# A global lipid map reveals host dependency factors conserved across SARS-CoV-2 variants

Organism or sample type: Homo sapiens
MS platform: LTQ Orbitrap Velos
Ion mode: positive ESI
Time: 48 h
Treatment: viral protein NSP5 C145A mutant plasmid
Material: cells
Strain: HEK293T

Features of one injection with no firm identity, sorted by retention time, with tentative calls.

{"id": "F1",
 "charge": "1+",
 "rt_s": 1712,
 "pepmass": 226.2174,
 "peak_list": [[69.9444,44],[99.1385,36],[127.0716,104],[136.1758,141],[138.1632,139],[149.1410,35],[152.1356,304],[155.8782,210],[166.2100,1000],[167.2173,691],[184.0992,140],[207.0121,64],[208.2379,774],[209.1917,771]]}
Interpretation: Tentative composition C14H28NO+. A better scan would help confirm this. Some main peaks are unassigned, so the spectrum may be mixed.

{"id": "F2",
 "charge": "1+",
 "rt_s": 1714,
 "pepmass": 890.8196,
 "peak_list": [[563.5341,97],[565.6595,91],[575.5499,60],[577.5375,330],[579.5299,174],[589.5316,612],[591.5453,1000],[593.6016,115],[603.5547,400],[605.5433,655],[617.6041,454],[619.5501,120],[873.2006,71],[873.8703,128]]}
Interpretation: Tentative composition C56H108NO6+.

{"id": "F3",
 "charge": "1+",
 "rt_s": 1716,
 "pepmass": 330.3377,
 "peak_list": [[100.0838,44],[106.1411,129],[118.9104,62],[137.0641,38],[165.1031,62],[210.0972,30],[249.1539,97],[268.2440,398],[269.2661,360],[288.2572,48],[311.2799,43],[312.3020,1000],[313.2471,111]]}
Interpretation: Tentative composition C20H44NO2+.
